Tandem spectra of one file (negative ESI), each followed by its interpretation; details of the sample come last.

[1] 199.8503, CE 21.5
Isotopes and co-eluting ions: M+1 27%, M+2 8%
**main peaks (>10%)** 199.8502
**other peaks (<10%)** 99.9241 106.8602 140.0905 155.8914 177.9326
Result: Reads as inorganic or metal-containing ion. (p = 0.65). Eluted at 2394 s.

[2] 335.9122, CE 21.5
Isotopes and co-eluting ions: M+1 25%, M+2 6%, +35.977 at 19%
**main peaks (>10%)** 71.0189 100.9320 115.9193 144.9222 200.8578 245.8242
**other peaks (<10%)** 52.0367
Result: Reads as inorganic or metal-containing ion. (p = 0.80). Eluted at 2394 s.

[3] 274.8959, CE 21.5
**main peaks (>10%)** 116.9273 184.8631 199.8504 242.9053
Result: Reads as inorganic or metal-containing ion. (p = 0.80). Eluted at 2395 s.

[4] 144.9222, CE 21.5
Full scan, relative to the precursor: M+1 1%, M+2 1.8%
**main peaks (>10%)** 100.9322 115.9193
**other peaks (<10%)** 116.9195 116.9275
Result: Reads as inorganic or metal-containing ion. (p = 0.80). Eluted at 2395 s.

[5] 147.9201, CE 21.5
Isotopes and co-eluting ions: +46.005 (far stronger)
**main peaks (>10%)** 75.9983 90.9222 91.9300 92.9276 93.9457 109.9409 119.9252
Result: Reads as inorganic or metal-containing ion. (p = 0.80). Eluted at 2395 s.

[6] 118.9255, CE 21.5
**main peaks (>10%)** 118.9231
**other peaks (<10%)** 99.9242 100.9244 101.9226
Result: Reads as inorganic or metal-containing ion. (p = 0.80) The spectrum may be mixed. Eluted at 2395 s.

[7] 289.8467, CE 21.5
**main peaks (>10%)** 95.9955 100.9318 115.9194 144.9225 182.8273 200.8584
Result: Reads as inorganic or metal-containing ion. (p = 0.80). Eluted at 2395 s.

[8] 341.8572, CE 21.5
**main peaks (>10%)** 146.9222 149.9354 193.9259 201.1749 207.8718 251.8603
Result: Reads as inorganic or metal-containing ion. (p = 0.80). Eluted at 2396 s.

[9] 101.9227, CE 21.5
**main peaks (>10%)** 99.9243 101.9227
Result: Reads as inorganic or metal-containing ion. A better scan would help confirm this. (p = 0.78) The spectrum may be mixed. Eluted at 2396 s.

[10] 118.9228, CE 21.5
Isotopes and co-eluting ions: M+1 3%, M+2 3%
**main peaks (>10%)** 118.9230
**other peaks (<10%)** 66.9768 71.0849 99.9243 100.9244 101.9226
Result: Reads as inorganic or metal-containing ion. (p = 0.80). Eluted at 2396 s.

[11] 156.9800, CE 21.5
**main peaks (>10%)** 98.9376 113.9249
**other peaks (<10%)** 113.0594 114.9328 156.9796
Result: Reads as inorganic or metal-containing ion. (p = 0.80). Eluted at 2396 s.

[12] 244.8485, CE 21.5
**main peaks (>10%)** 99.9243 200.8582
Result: Reads as inorganic or metal-containing ion. A better scan would help confirm this. (p = 0.78). Eluted at 2397 s.

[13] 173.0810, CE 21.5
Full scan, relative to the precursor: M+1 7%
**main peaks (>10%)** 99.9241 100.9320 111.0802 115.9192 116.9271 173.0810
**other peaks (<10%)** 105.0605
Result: Reads as inorganic or metal-containing ion. (p = 0.80). Eluted at 2397 s.

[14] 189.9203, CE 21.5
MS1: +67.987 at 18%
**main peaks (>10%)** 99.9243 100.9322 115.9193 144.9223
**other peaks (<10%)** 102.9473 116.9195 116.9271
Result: Reads as inorganic or metal-containing ion. (p = 0.80). Eluted at 2398 s.

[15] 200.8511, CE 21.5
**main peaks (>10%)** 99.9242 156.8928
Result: Reads as inorganic or metal-containing ion. A better scan would help confirm this. (p = 0.78) The spectrum may be mixed. Eluted at 2400 s.

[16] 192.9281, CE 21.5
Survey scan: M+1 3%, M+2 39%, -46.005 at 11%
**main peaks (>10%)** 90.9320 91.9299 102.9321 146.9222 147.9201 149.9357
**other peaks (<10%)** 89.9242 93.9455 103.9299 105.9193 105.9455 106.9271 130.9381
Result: Reads as inorganic or metal-containing ion. (p = 0.80). Eluted at 2401 s.

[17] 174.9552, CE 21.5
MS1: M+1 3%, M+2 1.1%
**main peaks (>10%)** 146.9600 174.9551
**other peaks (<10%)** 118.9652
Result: Reads as inorganic or metal-containing ion. A better scan would help confirm this. (p = 0.78). Eluted at 2401 s.

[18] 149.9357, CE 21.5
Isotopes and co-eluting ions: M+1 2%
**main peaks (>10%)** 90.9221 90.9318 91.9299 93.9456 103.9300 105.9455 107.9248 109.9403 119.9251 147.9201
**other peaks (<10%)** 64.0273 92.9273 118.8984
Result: Reads as inorganic or metal-containing ion. (p = 0.80). Eluted at 2401 s.

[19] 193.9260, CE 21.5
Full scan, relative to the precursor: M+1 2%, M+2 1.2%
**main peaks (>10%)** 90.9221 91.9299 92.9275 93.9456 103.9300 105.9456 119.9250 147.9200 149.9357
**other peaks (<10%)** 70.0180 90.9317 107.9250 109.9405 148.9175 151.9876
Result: Reads as inorganic or metal-containing ion. (p = 0.80). Eluted at 2401 s.

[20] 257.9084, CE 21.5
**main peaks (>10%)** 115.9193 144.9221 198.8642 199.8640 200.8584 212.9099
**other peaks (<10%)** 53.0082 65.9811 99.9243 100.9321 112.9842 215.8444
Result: Reads as inorganic or metal-containing ion. (p = 0.80). Eluted at 2402 s.

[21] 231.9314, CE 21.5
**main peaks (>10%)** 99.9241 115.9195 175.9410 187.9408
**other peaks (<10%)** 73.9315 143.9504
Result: Reads as inorganic or metal-containing ion. (p = 0.80). Eluted at 2402 s.

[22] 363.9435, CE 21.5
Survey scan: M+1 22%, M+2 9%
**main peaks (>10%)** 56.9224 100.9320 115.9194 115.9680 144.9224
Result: Reads as inorganic or metal-containing ion. A better scan would help confirm this. (p = 0.78). Eluted at 2402 s.

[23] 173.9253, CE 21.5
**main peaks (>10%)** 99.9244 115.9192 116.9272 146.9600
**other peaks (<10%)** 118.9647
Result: Reads as inorganic or metal-containing ion. (p = 0.80). Eluted at 2404 s.

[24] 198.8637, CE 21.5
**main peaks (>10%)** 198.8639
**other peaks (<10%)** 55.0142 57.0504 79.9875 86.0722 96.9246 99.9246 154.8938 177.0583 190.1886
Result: Reads as inorganic or metal-containing ion. A better scan would help confirm this. (p = 0.78). Eluted at 2404 s.

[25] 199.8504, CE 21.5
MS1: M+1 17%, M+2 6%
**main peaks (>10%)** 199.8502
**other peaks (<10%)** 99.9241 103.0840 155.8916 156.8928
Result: Reads as inorganic or metal-containing ion. (p = 0.65). Eluted at 2405 s.

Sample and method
Species: Solanum lycopersicum
Instrument: Thermo Q Exactive Plus Orbitrap
Preparation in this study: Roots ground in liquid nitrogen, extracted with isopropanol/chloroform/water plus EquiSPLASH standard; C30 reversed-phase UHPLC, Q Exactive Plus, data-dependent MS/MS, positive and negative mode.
Sample metadata: extract: isopropanol/chloroform/methanol lipid extraction; method: C30 reversed phase, negative mode; treatment: hypoxia (48 h waterlogging); strain: Moneymaker; material: roots
Project: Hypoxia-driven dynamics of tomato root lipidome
